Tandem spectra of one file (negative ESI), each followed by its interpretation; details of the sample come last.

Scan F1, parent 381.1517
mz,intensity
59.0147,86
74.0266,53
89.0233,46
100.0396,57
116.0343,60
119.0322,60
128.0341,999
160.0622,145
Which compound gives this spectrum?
Low-mass fragments fit 116.0343 C4H6NO3-, 100.0396 C4H6NO2-, 59.0147 C2H3O2-. Retention time: 4.7 min.

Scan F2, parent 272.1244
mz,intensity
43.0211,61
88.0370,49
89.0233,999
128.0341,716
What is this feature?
Tentatively CC(=O)NC(C)C(=O)NC(C)C(=O)NC(C)C(=O)O or a related isomer (C11H19N3O5, [M-H]-). A better scan would help confirm this. Confidence 0.59. The spectrum may be mixed. Retention time: 4.7 min.
Candidates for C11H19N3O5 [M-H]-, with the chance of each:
  CC(=O)NC(C)C(=O)NC(C)C(=O)NC(C)C(=O)O 0.59
  something else 0.41
Peak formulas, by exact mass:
  m/z 128.0341 C5H6NO3-
  m/z 89.0233 C3H5O3-

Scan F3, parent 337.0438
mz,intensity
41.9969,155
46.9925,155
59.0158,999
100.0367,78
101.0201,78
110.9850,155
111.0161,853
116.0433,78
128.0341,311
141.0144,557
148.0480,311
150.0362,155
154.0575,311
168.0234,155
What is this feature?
Tentative composition C10H14N2O9P-. A better scan would help confirm this. Confidence 0.89. Retention time: 4.7 min.
Candidates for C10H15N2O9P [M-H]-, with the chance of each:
  COC1C(O)C(COP(=O)(O)O)OC1n1ccc(=O)[nH]c1=O 0.10
  something else 0.90
Peak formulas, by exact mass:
  m/z 128.0341 C5H6NO3-
  m/z 110.9850 CH4O4P-

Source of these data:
Organism: Homo sapiens
Instrument: ABI Sciex 6600 TripleTOF
Study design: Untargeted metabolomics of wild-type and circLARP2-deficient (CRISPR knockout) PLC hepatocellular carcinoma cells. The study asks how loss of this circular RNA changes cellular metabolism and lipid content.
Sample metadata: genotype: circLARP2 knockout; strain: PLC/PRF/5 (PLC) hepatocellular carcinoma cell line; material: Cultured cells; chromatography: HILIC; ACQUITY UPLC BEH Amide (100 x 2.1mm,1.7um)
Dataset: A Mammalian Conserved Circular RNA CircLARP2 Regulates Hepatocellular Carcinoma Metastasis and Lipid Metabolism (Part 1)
